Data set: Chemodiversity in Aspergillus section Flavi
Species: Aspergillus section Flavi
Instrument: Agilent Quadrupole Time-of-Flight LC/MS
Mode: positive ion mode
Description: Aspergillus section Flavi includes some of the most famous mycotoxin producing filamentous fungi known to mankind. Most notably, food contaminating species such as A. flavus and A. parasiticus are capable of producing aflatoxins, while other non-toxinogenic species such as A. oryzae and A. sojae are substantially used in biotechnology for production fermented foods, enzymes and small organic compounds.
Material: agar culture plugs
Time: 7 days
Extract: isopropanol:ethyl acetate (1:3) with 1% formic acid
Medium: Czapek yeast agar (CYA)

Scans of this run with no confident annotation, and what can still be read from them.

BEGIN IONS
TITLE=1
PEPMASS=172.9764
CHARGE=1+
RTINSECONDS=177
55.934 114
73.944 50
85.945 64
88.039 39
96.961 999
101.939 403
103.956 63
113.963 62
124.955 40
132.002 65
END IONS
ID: Reads as inorganic or metal-containing ion.

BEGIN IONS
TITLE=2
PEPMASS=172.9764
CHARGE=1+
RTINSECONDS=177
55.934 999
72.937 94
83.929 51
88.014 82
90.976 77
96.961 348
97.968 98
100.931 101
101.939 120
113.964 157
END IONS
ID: Reads as inorganic or metal-containing ion.

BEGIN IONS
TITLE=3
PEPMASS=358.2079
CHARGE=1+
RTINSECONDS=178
69.069 644 C5H9+
70.065 673 C4H8N+
71.013 408 C3H3O2+
72.081 999 C4H10N+
84.044 329 C4H6NO+
84.080 314 C5H10N+
86.096 713 C5H12N+
89.022 225
97.075 368 C5H9N2+
109.051 275 C4H5N4+
END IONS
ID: [M+H]+ of C15H27N5O5; a weak lead is CC(C)CC(NC(=O)C1OC1C(=O)O)C(=O)NCCCCNC(=N)N or something close to it.
Structure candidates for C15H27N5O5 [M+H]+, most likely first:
  CC(C)CC(NC(=O)C1OC1C(=O)O)C(=O)NCCCCNC(=N)N, p=0.63
  CCC(C)C(NC(=O)C1OC1C(=O)O)C(=O)NCCCCNC(=N)N (in silico), p=0.06
  CC(C)CC(NC(=O)C1OC1C(=O)O)C(=O)N(CCCCN)C(=N)N, p=0.05
  CC(C)CC(NC(=O)C1OC1C(=O)O)C(=O)NCCCCN=CNN, p=0.04
  something else, p=0.22

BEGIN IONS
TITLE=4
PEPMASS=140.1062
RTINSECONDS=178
43.017 999 C2H3O+
44.048 529 C2H6N+
54.946 260
55.054 208 C4H7+
70.027 224 C3H4NO+
80.049 374 C5H6N+
81.058 228
81.069 258 C6H9+
96.078 383
106.065 456 C7H8N+
END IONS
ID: Best ion formula, uncertain: C8H14NO+.

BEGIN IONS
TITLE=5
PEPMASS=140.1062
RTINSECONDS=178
41.037 511
42.032 312
43.017 386 C2H3O+
44.048 530
55.054 543 C4H7+
56.965 285
77.039 719 C6H5+
80.050 999 C5H6N+
93.056 439 C6H7N+•
108.081 275 C7H10N+
END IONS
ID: Ion C8H14NO+, likely [M+H]+ of C8H13NO; structure open.

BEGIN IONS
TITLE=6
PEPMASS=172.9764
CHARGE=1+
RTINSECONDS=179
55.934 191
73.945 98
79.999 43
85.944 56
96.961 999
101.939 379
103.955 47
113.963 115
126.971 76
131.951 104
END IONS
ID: Reads as inorganic or metal-containing ion.

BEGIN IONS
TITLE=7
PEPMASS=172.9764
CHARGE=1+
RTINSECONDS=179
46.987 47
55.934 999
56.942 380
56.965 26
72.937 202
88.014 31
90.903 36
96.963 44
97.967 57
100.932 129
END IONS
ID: Reads as inorganic or metal-containing ion.

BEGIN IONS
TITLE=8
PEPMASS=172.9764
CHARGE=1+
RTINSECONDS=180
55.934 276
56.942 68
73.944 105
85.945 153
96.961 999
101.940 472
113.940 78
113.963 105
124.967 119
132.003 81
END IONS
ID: Reads as inorganic or metal-containing ion.

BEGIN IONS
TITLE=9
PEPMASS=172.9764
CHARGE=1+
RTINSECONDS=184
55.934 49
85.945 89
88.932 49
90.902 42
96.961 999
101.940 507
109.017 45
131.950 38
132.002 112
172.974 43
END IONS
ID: Reads as inorganic or metal-containing ion.

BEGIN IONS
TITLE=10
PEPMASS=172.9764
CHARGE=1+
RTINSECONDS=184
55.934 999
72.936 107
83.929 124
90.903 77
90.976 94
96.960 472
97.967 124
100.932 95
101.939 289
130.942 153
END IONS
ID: Reads as inorganic or metal-containing ion.

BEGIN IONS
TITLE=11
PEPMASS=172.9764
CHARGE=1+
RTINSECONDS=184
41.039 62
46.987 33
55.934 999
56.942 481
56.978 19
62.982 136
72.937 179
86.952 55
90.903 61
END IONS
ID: Reads as inorganic or metal-containing ion.

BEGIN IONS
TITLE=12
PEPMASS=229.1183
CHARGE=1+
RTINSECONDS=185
41.038 488 C3H5+
44.012 175 CH2NO+
44.049 227 C2H6N+
51.022 174 C4H3+
57.070 166 C4H9+
69.070 208 C5H9+
85.039 999 C3H5N2O+
86.096 524 C5H12N+
96.080 188 C6H10N+
109.076 161 C6H9N2+
END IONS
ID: Best ion formula, uncertain: C10H17N2O4+.

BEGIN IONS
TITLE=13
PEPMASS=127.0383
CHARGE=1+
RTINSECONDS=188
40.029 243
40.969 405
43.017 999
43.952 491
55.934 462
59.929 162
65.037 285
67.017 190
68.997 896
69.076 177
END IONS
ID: Ion formula C6H7O3+; adduct and structure open. This scan alone may not settle the call.

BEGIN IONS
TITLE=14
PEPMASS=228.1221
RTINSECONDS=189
43.017 764 C2H3O+
44.049 452 C2H6N+
53.037 350 C4H5+
55.054 999 C4H7+
67.053 305 C5H7+
68.049 285 C4H6N+
72.937 236
79.054 367 C6H7+
83.049 280 C5H7O+
85.037 202
END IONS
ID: Ion C11H18NO4+, likely [M+H]+ of C11H17NO4; structure open.
Structure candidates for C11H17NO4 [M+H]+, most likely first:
  tert-butyl 7-oxo-5-oxa-2-azaspiro[3.4]octane-2-carboxylate, CC(C)(C)OC(=O)N1CC2(CC(=O)CO2)C1, p=0.21
  something else, p=0.79

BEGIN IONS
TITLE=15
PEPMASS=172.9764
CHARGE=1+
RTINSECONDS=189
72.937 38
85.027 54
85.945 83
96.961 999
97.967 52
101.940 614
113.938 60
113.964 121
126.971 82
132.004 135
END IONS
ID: Reads as inorganic or metal-containing ion.
